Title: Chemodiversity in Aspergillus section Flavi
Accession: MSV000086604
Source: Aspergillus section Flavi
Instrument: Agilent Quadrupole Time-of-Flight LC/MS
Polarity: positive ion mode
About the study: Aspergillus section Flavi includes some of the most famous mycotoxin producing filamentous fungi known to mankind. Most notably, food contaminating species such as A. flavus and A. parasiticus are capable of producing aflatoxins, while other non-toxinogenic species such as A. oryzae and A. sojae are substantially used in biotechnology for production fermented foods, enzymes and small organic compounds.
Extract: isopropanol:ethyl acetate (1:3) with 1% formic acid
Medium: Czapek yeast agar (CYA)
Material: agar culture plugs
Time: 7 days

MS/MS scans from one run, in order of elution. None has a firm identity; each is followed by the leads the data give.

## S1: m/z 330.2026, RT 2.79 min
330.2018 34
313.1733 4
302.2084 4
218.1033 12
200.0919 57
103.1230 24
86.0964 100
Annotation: Likely formula C15H27N3O5 ([M+H]+, ion C15H28N3O5+). (p = 0.88).
Candidates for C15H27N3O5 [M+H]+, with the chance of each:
- 0.20 CCC(C)C(NC(=O)C1OC1C(=O)O)C(=O)NCCCCCN
- 0.12 CC(C)CC(NC(=O)C1OC1C(=O)O)C(=O)NCCCCCN (in silico)
- 0.68 not listed
Assigned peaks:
- 86.0964 C5H12N+
- 103.1230 C5H15N2+
- 200.0919 C9H14NO4+
- 330.2018 C15H28N3O5+ (precursor)

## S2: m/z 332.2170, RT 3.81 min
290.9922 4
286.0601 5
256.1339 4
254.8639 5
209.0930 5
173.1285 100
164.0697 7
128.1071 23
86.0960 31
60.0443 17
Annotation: [M+H]+ of C15H29N3O5; a weak lead is Ser-Ile-Leu, CCC(C)C(NC(=O)C(N)CO)C(=O)NC(CC(C)C)C(=O)O or something close to it. (p = 0.51).
Candidates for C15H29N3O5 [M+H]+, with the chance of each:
- 0.16 Ser-Ile-Ile, CCC(C)C(NC(=O)C(NC(=O)C(N)CO)C(C)CC)C(=O)O
- 0.10 Ser-Ile-Leu, CCC(C)C(NC(=O)C(N)CO)C(=O)NC(CC(C)C)C(=O)O
- 0.04 Ser-Leu-Leu, CC(C)CC(NC(=O)C(CC(C)C)NC(=O)C(N)CO)C(=O)O
- 0.04 Ser-Leu-Ile, CCC(C)C(NC(=O)C(CC(C)C)NC(=O)C(N)CO)C(=O)O
- 0.66 not listed
Assigned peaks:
- 60.0443 C2H6NO+
- 86.0960 C5H12N+
- 128.1071 C7H14NO+
- 164.0697 C9H10NO2+
- 173.1285 C8H17N2O2+

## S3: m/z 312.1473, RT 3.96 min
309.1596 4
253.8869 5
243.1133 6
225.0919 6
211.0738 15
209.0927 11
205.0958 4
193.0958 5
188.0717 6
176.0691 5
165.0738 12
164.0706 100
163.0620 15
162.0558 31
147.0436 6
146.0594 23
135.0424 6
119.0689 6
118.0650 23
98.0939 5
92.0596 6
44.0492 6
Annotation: Low-mass fragments fit 118.0650 C8H8N+, 44.0492 C2H6N+.
